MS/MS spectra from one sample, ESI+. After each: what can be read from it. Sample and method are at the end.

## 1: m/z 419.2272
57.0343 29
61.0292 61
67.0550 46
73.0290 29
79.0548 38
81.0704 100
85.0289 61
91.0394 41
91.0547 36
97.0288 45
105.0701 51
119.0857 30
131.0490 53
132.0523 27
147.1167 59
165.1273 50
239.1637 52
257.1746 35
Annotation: Precursor loses C6H10O5 to 257.1746, C6H12O6 to 239.1637. Low-mass fragments fit 165.1273 C11H17O+, 147.1167 C11H15+, 119.0857 C9H11+, 105.0701 C8H9+, 97.0288 C5H5O2+, 91.0547 C7H7+, 91.0394 C3H7O3+, 85.0289 C4H5O2+, 81.0704 C6H9+, 79.0548 C6H7+, 73.0290 C3H5O2+. Possible markers: 91.0547 (benzyl or tropylium). CE 27.5.

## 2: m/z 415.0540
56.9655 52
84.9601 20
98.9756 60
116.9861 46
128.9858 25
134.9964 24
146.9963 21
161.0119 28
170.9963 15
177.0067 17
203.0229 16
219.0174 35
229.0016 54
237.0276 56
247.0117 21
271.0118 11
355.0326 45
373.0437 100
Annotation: Probably not a sample metabolite as such: calcium adduct ion, CaC15H19O11+. CE 27.5.

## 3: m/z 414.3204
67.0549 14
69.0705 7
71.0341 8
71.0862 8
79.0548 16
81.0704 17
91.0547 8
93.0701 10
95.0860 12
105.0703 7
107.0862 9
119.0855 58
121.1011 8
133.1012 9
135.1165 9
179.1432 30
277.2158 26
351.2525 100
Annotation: Likely formula C23H40O5 ([M+NH4]+, ion C23H44NO5+). CE 27.5.
Peaks: 67.0549 = C5H7+; 69.0705 = C5H9+; 71.0862 = C5H11+; 79.0548 = C6H7+; 81.0704 = C6H9+; 91.0547 = C7H7+; 93.0701 = C7H9+; 95.0860 = C7H11+; 105.0703 = C8H9+; 107.0862 = C8H11+; 119.0855 = C9H11+; 121.1011 = C9H13+; 133.1012 = C10H13+; 135.1165 = C10H15+; 179.1432 = C12H19O+; 351.2525 = C21H35O4+ (loss of C2H9NO)

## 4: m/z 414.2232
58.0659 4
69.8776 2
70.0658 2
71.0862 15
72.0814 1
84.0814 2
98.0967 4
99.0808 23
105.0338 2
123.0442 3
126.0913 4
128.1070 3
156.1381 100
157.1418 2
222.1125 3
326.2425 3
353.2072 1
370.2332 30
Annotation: Formula candidates: C19H32N3O7+ (score 0.41, explains 73%). Low-mass fragments fit 156.1381 C9H18NO+, 99.0808 C6H11O+. CE 27.5.

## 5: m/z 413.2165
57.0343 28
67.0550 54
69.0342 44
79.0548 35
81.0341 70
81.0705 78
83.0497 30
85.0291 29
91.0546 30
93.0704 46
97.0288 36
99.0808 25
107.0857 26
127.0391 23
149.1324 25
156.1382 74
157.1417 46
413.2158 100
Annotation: Low-mass fragments fit 156.1382 C9H18NO+, 149.1324 C11H17+, 127.0391 C6H7O3+, 107.0857 C8H11+, 99.0808 C6H11O+, 97.0288 C5H5O2+, 93.0704 C7H9+, 91.0546 C7H7+, 83.0497 C5H7O+, 81.0705 C6H9+, 81.0341 C5H5O+, 79.0548 C6H7+. Possible markers: 91.0546 (benzyl or tropylium). CE 27.5.

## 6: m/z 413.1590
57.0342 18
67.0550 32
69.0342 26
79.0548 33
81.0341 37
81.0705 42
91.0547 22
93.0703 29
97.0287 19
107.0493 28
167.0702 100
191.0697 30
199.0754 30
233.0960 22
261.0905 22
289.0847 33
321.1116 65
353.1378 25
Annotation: Precursor loses C2H4O2 to 353.1378, C6H12O6 to 233.0960. Low-mass fragments fit 107.0493 C7H7O+, 97.0287 C5H5O2+, 93.0703 C7H9+, 91.0547 C7H7+, 81.0705 C6H9+, 81.0341 C5H5O+, 79.0548 C6H7+. Possible markers: 91.0547 (benzyl or tropylium). CE 27.5.

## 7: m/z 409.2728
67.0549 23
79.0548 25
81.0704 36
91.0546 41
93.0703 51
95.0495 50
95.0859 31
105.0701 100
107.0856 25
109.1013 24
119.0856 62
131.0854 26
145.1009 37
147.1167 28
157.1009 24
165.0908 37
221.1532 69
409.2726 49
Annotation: Likely formula C27H36O3 ([M+H]+, ion C27H37O3+). Likely class: Prenol lipids. CE 27.5.
Ranked candidates for C27H36O3 [M+H]+: Apo-10'-violaxanthal, CC(C=CC=O)=CC=CC=C(C)C=CC=C(C)C=CC12OC1(C)CC(O)CC2(C)C (23%); CC(C=CC=O)=CC=CC=C(C)C=CC=C(C)C1C=C2C(C)(C)CC(O)CC2(C)O1 (in silico) (5%); CC(=O)CCCC(C)(C)C(=O)C=CC(C)=CC=CC(C)=CC=CC=C(C)C=CC=O (3%); something else (69%)
Peaks: 67.0549 = C5H7+; 79.0548 = C6H7+; 81.0704 = C6H9+; 91.0546 = C7H7+; 93.0703 = C7H9+; 95.0495 = C6H7O+; 95.0859 = C7H11+; 105.0701 = C8H9+; 107.0856 = C8H11+; 109.1013 = C8H13+; 119.0856 = C9H11+; 131.0854 = C10H11+; 145.1009 = C11H13+; 147.1167 = C11H15+; 157.1009 = C12H13+; 165.0908 = C10H13O2+; 221.1532 = C14H21O2+ (loss of C13H16O); 409.2726 = C27H37O3+ (precursor)

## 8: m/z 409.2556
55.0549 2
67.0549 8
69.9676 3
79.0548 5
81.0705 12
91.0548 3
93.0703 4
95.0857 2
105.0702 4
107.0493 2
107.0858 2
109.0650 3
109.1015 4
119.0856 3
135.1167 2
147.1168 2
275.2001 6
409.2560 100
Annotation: Ion formula probably C21H38NaO6+. CE 27.5.
Peaks: 55.0549 = C4H7+; 67.0549 = C5H7+; 79.0548 = C6H7+; 81.0705 = C6H9+; 91.0548 = C7H7+; 93.0703 = C7H9+; 95.0857 = C7H11+; 105.0702 = C8H9+; 107.0493 = C7H7O+; 107.0858 = C8H11+; 109.0650 = C7H9O+; 109.1015 = C8H13+; 119.0856 = C9H11+; 135.1167 = C10H15+; 147.1168 = C11H15+; 275.2001 = C18H27O2+ (loss of C3H11NaO4); 409.2560 = C21H38NaO6+ (precursor)

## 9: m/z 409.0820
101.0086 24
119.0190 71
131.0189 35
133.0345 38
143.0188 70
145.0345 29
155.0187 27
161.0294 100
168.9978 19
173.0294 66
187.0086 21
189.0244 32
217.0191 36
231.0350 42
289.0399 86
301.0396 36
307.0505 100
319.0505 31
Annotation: Not annotated. CE 27.5.

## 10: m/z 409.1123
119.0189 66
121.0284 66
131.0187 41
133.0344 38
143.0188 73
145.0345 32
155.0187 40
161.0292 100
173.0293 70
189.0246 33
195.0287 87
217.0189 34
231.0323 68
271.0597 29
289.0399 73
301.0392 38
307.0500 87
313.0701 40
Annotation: Composition C19H21O10+; not identified further. CE 27.5.

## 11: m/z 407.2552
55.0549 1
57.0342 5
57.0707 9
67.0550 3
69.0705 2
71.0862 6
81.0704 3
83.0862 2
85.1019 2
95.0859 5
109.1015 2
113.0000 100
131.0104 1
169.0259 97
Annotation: Likely formula C20H39O6P ([M+H]+, ion C20H40O6P+). Likely class: Glycerophospholipids. CE 27.5.
Ranked candidates: CCCCCCCCCCCCCCCC(=O)OCC1COP(=O)(OC)O1 as [M+H]+ (in silico) (16%); CCCCCCCCCCCCCCCC(=O)OCC(O)COP(=O)(O)OC as [M+H-H2O]+ (9%); something else (75%)
Peaks: 57.0342 = C3H5O+; 57.0707 = C4H9+; 71.0862 = C5H11+; 95.0859 = C7H11+; 113.0000 = CH6O4P+; 169.0259 = C4H10O5P+

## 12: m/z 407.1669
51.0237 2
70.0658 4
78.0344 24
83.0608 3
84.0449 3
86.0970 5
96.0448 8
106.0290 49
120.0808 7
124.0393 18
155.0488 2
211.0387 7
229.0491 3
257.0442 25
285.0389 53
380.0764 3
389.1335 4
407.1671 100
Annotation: Formula candidates: C17H23N6O6+ (score 0.17, explains 73%). Low-mass fragments fit 124.0393 C6H6NO2+, 120.0808 C8H10N+, 96.0448 C5H6NO+, 86.0970 C5H12N+, 84.0449 C4H6NO+, 83.0608 C4H7N2+, 78.0344 C5H4N+. CE 27.5.

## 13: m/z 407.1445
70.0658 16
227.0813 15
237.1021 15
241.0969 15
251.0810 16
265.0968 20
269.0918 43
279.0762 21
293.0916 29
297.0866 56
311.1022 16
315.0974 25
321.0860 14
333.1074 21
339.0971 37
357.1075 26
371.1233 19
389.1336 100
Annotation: Likely formula C19H22N2O8 ([M+H]+, ion C19H23N2O8+). CE 27.5.
Peaks: 70.0658 = C4H8N+; 227.0813 = C13H11N2O2+ (loss of C6H12O6); 237.1021 = C15H13N2O+ (loss of C4H10O7); 241.0969 = C14H13N2O2+ (loss of C5H10O6); 265.0968 = C16H13N2O2+ (loss of C3H10O6); 269.0918 = C15H13N2O3+ (loss of C4H10O5); 279.0762 = C16H11N2O3+ (loss of C3H12O5); 293.0916 = C17H13N2O3+ (loss of C2H10O5); 297.0866 = C16H13N2O4+ (loss of C3H10O4); 311.1022 = C17H15N2O4+ (loss of C2H8O4); 315.0974 = C16H15N2O5+ (loss of C3H8O3); 339.0971 = C18H15N2O5+ (loss of CH8O3); 357.1075 = C18H17N2O6+ (loss of CH6O2); 371.1233 = C19H19N2O6+ (loss of 2 H2O)

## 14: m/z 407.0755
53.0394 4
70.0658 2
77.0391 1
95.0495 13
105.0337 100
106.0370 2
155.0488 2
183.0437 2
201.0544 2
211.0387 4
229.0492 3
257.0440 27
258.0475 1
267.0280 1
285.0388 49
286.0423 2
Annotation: Likely formula C22H14O8 ([M+H]+, ion C22H15O8+). CE 27.5.
Peaks: 95.0495 = C6H7O+; 105.0337 = C7H5O+; 211.0387 = C13H7O3+ (loss of C9H8O5); 257.0440 = C14H9O5+ (loss of C8H6O3); 285.0388 = C15H9O6+ (loss of C7H6O2)

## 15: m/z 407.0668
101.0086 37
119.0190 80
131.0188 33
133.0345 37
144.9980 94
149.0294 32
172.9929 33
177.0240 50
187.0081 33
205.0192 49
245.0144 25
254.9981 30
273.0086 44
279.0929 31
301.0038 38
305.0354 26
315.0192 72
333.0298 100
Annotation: Precursor loses C6H10O5 to 245.0144. CE 27.5.

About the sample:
Organism listed for the study: Bombax ceiba
Mass spectrometer: Q Exactive
Data set: Reference metabolome of Bombax ceiba, several tissues, redundant spectra removed
